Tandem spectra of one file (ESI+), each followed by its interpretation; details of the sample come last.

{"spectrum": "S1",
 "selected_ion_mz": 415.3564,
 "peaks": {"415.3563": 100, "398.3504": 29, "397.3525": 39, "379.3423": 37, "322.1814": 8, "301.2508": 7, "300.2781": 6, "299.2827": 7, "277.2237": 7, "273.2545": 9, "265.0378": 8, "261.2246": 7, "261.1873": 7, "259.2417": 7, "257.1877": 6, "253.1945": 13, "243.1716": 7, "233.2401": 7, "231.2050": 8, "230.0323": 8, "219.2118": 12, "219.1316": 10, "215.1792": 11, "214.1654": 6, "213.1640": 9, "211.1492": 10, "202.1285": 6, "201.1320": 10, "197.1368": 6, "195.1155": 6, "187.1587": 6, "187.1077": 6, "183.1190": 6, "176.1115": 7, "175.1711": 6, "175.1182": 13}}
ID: Tentative composition C28H47O2+. Eluted at 9.2 min.

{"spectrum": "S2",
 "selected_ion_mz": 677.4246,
 "peaks": {"677.4235": [100, "C36H62NaO10+ precursor"], "675.5110": 4, "675.4397": 5, "619.3945": 4, "618.4130": [15, "C36H58O8+•"], "617.4028": [23, "C34H58NaO8+ (C2H4O2 lost)"], "601.4656": 4, "586.3624": 4, "577.5236": 4, "576.5090": 6, "565.2828": 7, "537.4980": 4, "505.2790": [13, "C26H42NaO8+"], "481.1927": 5, "445.2520": 6, "409.3270": [4, "C23H46NaO4+"], "406.1846": [4, "C18H30O10+•"], "387.2387": [4, "C20H35O7+"], "381.1022": 5, "365.1357": 4, "311.1515": 7, "305.1584": [6, "C14H25O7+"], "301.1897": 4, "294.1796": 4, "293.1497": 10, "275.1243": [7, "C14H20NaO4+"], "268.9695": 4, "265.2673": 4, "265.1430": [4, "C15H21O4+"], "257.1152": [4, "C14H18NaO3+"], "255.2157": 5, "248.1307": 7, "234.1549": 4, "219.1355": [6, "C12H20NaO2+"], "197.0998": 4, "194.1888": 4}}
ID: Tentative composition C36H62NaO10+. A better scan would help confirm this. Eluted at 9.0 min.

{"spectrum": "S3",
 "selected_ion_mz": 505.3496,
 "peaks": {"505.3481": [100, "C28H50NaO6+ precursor"], "503.3896": 3, "503.3311": 25, "503.2541": 2, "502.3923": 3, "492.1937": 2, "482.3803": 2, "462.3656": 3, "454.1211": 4, "448.3452": 2, "411.2041": 3, "399.3130": 2, "397.7917": 3, "395.2295": 2, "394.2293": 9, "393.2245": [39, "C20H34NaO6+"], "391.2119": 11, "389.3008": [4, "C23H42NaO3+"], "364.3472": 4, "334.2801": 2, "313.2646": 3, "305.2045": 3, "282.1057": 2, "281.0982": [9, "C12H18NaO6+"], "279.0818": 3, "269.8958": 3, "253.9323": 3, "251.0415": 3, "245.7633": 2, "238.1649": 3, "224.1025": 2, "210.1079": 2}}
ID: Tentative composition C28H50NaO6+. Eluted at 9.1 min.

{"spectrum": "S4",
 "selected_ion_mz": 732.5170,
 "peaks": {"730.5743": 6, "729.9207": 5, "594.5573": 6, "594.4255": 5, "593.5509": [43, "C38H73O4+"], "591.5212": 4, "590.5603": 6, "590.5147": [4, "C37H68NO4+"], "589.4778": 11, "575.4965": 8, "574.4939": 31, "573.4886": [100, "C37H65O4+"], "467.3662": [6, "C28H52O3P+"], "335.2549": 8, "327.1526": 6, "317.2517": 9, "313.2738": [7, "C19H37O3+"], "304.2657": 7, "282.2766": 6, "247.1737": 5, "244.0680": 5, "243.2050": 5, "240.2411": 5, "239.2386": 8, "184.0739": [5, "C5H15NO4P+"]}}
ID: Tentative composition C39H75NO9P+. Eluted at 9.0 min.

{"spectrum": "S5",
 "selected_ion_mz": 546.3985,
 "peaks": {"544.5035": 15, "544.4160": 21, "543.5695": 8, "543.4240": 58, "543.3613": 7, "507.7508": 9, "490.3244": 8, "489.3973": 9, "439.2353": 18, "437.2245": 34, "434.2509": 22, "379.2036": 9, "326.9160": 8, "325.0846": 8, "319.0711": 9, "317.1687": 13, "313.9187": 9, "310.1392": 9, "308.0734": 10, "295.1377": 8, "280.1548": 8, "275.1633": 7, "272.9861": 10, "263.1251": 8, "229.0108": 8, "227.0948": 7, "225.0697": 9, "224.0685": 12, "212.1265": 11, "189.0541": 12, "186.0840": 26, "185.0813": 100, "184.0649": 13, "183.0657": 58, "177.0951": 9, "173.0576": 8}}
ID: Tentative composition C29H56NO8+. Another ion of the same compound would help confirm this. Much of the strong signal is not assigned to this ion. Eluted at 9.0 min.

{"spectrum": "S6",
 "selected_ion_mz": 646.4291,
 "peaks": {"646.4300": [100, "C35H61NNaO8+ precursor"], "644.4739": 2, "644.4063": 5, "643.4448": 1, "590.4055": [2, "C34H56NO7+ (CH5NaO lost)"], "588.4032": [2, "C35H56O7+•"], "587.6534": 1, "587.4122": 8, "586.4075": [22, "C33H57NNaO6+ (C2H4O2 lost)"], "584.4054": 1, "568.4091": 1, "537.3126": 2, "535.3088": [5, "C27H46NNaO8+•"], "534.3010": [19, "C27H45NNaO8+"], "486.3429": [2, "C26H48NO7+"], "486.2631": 2, "475.2801": 2, "474.2833": [5, "C25H41NNaO6+"], "438.2872": 2, "422.1761": [2, "C19H29NNaO8+"], "381.2438": 1, "362.1577": [5, "C17H25NNaO6+"], "322.0636": 2, "293.1759": [1, "C17H25O4+"], "282.1655": 2, "281.1559": 3, "280.1496": 12, "267.0823": 2, "264.1567": [1, "C13H23NNaO3+"], "262.1489": 2, "260.1305": 1, "242.9814": 1, "235.1543": 2, "234.1488": [11, "C14H20NO2+"], "216.0962": 2, "207.1379": [3, "C13H19O2+"]}}
ID: C35H61NNaO8+; most likely C35H61NO8 as [M+Na]+. No structure assigned. A better scan would help confirm this. Eluted at 9.1 min.

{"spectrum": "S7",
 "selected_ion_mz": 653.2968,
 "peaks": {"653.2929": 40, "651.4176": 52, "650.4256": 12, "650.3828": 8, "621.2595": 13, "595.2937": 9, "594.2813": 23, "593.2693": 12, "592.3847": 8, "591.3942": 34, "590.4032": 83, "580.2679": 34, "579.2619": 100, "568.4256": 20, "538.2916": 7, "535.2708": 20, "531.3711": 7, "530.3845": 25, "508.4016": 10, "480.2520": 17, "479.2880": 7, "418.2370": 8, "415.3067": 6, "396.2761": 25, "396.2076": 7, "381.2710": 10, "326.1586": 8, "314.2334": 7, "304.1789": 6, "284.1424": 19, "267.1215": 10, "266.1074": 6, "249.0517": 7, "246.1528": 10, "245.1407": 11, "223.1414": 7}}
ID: Tentative composition C37H41N4O7+. Eluted at 9.2 min.

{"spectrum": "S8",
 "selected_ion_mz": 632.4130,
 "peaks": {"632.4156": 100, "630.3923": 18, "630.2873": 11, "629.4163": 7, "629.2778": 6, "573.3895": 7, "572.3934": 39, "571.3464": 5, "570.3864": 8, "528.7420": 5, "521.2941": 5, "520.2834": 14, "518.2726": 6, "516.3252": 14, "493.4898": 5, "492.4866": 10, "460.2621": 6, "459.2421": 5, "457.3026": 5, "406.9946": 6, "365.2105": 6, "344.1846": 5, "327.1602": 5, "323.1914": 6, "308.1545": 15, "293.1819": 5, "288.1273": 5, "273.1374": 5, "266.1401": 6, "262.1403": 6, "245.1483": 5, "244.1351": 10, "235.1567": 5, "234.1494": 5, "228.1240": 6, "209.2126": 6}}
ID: Tentative composition C36H58NO8+. A better scan would help confirm this. Eluted at 9.0 min.

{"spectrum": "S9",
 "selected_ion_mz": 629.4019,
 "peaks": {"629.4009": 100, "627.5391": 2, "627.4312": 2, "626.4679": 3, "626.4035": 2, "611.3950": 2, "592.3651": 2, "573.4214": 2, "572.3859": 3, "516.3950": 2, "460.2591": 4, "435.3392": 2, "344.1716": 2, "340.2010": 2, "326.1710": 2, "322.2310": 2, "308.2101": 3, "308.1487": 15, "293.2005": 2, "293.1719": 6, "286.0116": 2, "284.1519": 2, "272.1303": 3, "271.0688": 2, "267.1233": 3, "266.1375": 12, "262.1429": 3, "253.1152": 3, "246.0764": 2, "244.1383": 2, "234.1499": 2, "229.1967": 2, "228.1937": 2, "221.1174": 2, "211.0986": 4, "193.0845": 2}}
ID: Tentative composition C35H58NaO8+. Another ion of the same compound would help confirm this. Eluted at 9.0 min.

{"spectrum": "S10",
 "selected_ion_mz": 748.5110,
 "peaks": {"746.5693": 5, "746.4608": 5, "691.4346": 5, "608.5721": 8, "607.5616": 13, "604.5356": 7, "603.5268": 8, "589.4839": [15, "C37H65O5+"], "584.4885": [5, "C34H66NO6+"], "575.4954": 13, "574.4863": 47, "573.4870": [100, "C37H65O4+"], "532.4316": 6, "508.4236": 7, "507.4084": 12, "505.3601": 4, "463.2992": 4, "436.3643": [5, "C23H50NO6+"], "423.3448": [5, "C26H47O4+"], "392.1809": 12, "374.1659": 6, "357.1833": 5, "346.3079": 4, "336.1535": 8, "318.1454": [8, "C14H25NO5P+"], "317.2448": 8, "314.2774": 7, "313.2732": [12, "C19H37O3+"], "306.2729": 4, "294.2010": 5, "276.1916": 5, "269.1750": [4, "C15H25O4+"], "238.1771": 6, "220.1694": [8, "C14H22NO+"], "208.1199": 5, "184.0800": 15}}
ID: Tentative composition C39H75NO10P+. A better scan would help confirm this. Eluted at 9.0 min.

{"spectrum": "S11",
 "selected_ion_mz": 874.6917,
 "peaks": {"451.3171": 11, "395.3297": [9, "C28H43O+"], "393.3166": [6, "C28H41O+"], "379.3244": 4, "378.3209": 32, "377.3195": [100, "C28H41+"]}}
ID: Tentative composition C56H92NO6+. Eluted at 8.9 min.

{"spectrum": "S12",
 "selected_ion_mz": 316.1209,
 "peaks": {"316.1219": [57, "C17H19ClN3O+ precursor"], "301.0918": 6, "300.0869": 12, "262.0552": 24, "261.0628": 17, "260.0579": [100, "C13H11ClN3O+ (C4H8 lost)"], "238.1232": [5, "C16H16NO+ (CH3ClN2 lost)"], "229.0360": 5, "217.0339": 5, "197.0882": 11, "196.0780": 6}}
ID: Tentatively Bumetrizole, Cc1cc(-n2nc3ccc(Cl)cc3n2)c(O)c(C(C)(C)C)c1 (C17H18ClN3O, [M+H]+). A better scan would help confirm this. Eluted at 9.0 min.
Structure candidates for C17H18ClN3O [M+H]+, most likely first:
- Bumetrizole, Cc1cc(-n2nc3ccc(Cl)cc3n2)c(O)c(C(C)(C)C)c1: 58%
- not listed: 42%

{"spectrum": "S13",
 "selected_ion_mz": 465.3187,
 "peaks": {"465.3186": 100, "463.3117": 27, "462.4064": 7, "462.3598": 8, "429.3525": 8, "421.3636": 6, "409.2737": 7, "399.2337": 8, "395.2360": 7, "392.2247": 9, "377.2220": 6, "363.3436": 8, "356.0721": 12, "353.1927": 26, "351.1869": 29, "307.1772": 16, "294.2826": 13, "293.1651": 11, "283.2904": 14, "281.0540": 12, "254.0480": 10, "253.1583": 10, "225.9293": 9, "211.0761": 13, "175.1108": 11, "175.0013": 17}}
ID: Tentative composition C25H46NaO6+. A better scan would help confirm this. Eluted at 9.1 min.

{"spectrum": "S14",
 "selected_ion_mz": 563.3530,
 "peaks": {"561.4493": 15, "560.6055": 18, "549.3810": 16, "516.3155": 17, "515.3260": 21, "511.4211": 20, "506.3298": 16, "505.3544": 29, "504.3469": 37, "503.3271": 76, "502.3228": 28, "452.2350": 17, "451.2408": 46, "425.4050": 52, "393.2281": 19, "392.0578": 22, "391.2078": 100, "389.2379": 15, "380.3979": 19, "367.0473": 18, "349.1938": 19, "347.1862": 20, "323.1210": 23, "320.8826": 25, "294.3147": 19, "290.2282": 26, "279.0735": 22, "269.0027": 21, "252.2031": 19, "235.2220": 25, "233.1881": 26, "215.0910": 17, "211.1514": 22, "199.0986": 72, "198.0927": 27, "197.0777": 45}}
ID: Tentative composition C30H52NaO8+. A better scan would help confirm this. Much of the strong signal is not assigned to this ion. Eluted at 9.1 min.

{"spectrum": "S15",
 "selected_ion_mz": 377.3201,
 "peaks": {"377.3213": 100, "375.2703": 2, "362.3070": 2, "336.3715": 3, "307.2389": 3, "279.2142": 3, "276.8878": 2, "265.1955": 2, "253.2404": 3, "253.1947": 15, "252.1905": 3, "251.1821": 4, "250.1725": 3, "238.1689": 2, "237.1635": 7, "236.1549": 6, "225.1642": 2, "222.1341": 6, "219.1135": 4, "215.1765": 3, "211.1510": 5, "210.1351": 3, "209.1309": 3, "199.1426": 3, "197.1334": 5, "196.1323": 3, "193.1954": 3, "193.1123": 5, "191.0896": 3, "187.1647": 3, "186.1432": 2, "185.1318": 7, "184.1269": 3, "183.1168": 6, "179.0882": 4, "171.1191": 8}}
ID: Tentative composition C28H41+. Eluted at 8.9 min.

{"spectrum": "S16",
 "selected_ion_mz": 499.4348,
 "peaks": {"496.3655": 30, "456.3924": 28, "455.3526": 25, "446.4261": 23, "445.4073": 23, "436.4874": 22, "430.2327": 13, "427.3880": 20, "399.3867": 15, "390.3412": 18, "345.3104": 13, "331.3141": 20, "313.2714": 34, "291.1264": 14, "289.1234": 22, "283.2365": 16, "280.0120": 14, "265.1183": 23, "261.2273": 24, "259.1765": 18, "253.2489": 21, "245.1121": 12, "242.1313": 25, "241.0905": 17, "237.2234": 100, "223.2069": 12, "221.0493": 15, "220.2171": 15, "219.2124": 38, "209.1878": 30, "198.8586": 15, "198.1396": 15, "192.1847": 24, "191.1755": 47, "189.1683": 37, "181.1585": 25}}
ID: Tentative composition C30H59O5+. A better scan would help confirm this. Eluted at 9.1 min.

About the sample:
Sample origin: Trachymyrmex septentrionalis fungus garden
Mass spectrometer: maXis
Sample metadata: extract: dichloromethane/methanol; material: fungus garden; method: C18 reversed phase, ESI, maXis Q-TOF
Data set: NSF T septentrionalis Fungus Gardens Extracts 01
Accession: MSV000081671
